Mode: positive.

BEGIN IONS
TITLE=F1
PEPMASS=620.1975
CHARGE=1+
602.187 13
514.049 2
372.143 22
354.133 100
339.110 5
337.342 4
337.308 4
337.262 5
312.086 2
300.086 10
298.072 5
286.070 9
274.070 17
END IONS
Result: Tentative composition C29H34NO14+. tR 6.0 min.
Peak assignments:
- m/z 274.070 C14H12NO5+
- m/z 286.070 C15H12NO5+
- m/z 298.072 C16H12NO5+
- m/z 300.086 C16H14NO5+
- m/z 354.133 C20H20NO5+
- m/z 372.143 C20H22NO6+
- m/z 602.187 C29H32NO13+ (H2O lost)

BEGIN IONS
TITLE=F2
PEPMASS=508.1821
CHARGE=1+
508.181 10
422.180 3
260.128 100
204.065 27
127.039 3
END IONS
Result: Tentative composition C24H30NO11+. A better scan would help confirm this. tR 6.1 min.
Peak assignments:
- m/z 204.065 C11H10NO3+
- m/z 260.128 C15H18NO3+
- m/z 508.181 precursor

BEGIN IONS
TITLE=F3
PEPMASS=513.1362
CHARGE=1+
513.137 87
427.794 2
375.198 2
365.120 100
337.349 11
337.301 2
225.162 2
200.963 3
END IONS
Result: Tentative composition C24H26NaO11+. tR 6.1 min.
Peak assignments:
- m/z 365.120 C16H22NaO8+ (C8H4O3 lost)
- m/z 513.137 precursor

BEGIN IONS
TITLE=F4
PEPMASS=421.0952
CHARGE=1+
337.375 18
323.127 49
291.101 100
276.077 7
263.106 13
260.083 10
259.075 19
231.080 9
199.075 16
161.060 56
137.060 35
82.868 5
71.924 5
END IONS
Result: Tentative composition C20H21O8S+. tR 6.3 min.
Peak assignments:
- m/z 137.060 C8H9O2+
- m/z 161.060 C10H9O2+
- m/z 199.075 C13H11O2+
- m/z 231.080 C17H11O+ (C3H10O7S lost)
- m/z 259.075 C18H11O2+ (C2H10O6S lost)
- m/z 263.106 C18H15O2+ (C2H6O6S lost)
- m/z 291.101 C19H15O3+ (CH6O5S lost)
- m/z 323.127 C20H19O4+ (H2O4S lost)

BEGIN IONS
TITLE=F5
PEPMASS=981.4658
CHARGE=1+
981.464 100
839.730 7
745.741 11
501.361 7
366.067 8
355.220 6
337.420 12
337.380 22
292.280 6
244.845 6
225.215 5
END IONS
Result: The ion is C47H74NaO20+. This ion alone may not settle the call. tR 6.4 min.

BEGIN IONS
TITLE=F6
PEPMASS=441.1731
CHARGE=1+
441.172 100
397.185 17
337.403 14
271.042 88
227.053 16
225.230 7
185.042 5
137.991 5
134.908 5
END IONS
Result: Tentative composition C19H30NaO10+. tR 6.4 min.
Peak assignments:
- m/z 185.042 C6H10NaO5+
- m/z 227.053 C8H12NaO6+
- m/z 271.042 C9H12NaO8+ (C10H18O2 lost)
- m/z 441.172 precursor

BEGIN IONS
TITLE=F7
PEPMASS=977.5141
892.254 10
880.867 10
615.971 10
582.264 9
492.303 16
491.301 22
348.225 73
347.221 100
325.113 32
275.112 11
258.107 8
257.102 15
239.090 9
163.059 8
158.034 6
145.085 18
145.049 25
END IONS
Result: C47H78NO20+; most likely C47H74O20 as [M+NH4]+. No structure assigned. What was isolated is the M+1 isotope of that ion. tR 6.5 min.

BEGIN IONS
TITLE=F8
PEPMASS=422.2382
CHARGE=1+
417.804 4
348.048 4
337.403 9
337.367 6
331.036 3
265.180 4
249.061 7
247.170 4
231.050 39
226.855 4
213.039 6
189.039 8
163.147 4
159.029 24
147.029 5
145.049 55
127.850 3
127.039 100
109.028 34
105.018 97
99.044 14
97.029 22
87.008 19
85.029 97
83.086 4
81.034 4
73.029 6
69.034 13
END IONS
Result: C19H36NO9+; most likely C19H32O9 as [M+NH4]+. No structure assigned. tR 6.5 min.
Peak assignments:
- m/z 69.034 C4H5O+
- m/z 73.029 C3H5O2+
- m/z 83.086 C6H11+
- m/z 85.029 C4H5O2+
- m/z 87.008 C3H3O3+
- m/z 97.029 C5H5O2+
- m/z 99.044 C5H7O2+
- m/z 105.018 C3H5O4+
- m/z 109.028 C6H5O2+
- m/z 127.039 C6H7O3+
- m/z 145.049 C6H9O4+
- m/z 147.029 C5H7O5+
- m/z 159.029 C6H7O5+
- m/z 163.147 C12H19+
- m/z 189.039 C7H9O6+
- m/z 213.039 C9H9O6+
- m/z 231.050 C9H11O7+ (C10H25NO2 lost)
- m/z 247.170 C16H23O2+ (C3H13NO7 lost)
- m/z 249.061 C9H13O8+ (C10H23NO lost)
Ranked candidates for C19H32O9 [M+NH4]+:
- CC(C)=CCCC(C)CCOC1OC(COC(=O)CC(=O)O)C(O)C(O)C1O (0.34)
- not listed (0.66)

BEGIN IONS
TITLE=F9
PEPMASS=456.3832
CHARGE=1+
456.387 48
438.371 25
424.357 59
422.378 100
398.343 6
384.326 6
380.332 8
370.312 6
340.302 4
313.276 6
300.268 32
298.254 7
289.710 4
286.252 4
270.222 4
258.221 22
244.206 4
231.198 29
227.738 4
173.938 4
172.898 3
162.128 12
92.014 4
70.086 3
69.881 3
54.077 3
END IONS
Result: Tentative composition C30H50NO2+. tR 7.5 min.
Peak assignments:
- m/z 162.128 C11H16N+
- m/z 231.198 C16H25N+•
- m/z 244.206 C17H26N+
- m/z 258.221 C18H28N+ (C12H22O2 lost)
- m/z 298.254 C21H32N+ (C9H18O2 lost)
- m/z 300.268 C21H34N+ (C9H16O2 lost)
- m/z 380.332 C27H42N+ (C3H8O2 lost)
- m/z 384.326 C26H42NO+ (C4H8O lost)
- m/z 424.357 C29H46NO+ (CH4O lost)
- m/z 456.387 precursor

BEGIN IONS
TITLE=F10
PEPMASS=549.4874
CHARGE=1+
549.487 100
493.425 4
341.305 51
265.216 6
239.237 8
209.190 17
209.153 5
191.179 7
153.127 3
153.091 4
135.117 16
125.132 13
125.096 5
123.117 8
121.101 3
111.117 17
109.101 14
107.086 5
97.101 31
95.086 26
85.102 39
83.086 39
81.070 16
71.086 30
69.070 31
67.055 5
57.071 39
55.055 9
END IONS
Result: C35H65O4+; most likely C35H66O5 as [M+H-H2O]+. No structure assigned. tR 7.7 min.
Peak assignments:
- m/z 55.055 C4H7+
- m/z 57.071 C4H9+
- m/z 67.055 C5H7+
- m/z 69.070 C5H9+
- m/z 71.086 C5H11+
- m/z 81.070 C6H9+
- m/z 83.086 C6H11+
- m/z 85.102 C6H13+
- m/z 95.086 C7H11+
- m/z 97.101 C7H13+
- m/z 107.086 C8H11+
- m/z 109.101 C8H13+
- m/z 111.117 C8H15+
- m/z 121.101 C9H13+
- m/z 123.117 C9H15+
- m/z 125.096 C8H13O+
- m/z 125.132 C9H17+
- m/z 135.117 C10H15+
- m/z 153.091 C9H13O2+
- m/z 153.127 C10H17O+
- m/z 191.179 C14H23+
- m/z 209.153 C13H21O2+
- m/z 209.190 C14H25O+
- m/z 239.237 C16H31O+
- m/z 265.216 C17H29O2+
- m/z 341.305 C21H41O3+
- m/z 493.425 C31H57O4+ (C4H8 lost)
- m/z 549.487 precursor

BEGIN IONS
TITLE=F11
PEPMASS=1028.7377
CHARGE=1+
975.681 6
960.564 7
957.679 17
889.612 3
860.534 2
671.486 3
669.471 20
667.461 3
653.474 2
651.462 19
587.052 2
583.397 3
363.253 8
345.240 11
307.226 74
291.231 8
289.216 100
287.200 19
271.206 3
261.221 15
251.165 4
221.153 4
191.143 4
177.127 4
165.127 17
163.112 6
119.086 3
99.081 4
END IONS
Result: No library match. No formula scored well. By mass alone: 165.127 C11H17O+, 163.112 C11H15O+. tR 8.3 min.

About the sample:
Sample origin: Citrus hystrix
MS platform: Orbitrap Fusion
Run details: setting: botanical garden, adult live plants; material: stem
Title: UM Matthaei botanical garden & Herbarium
Tags: Plant peptides
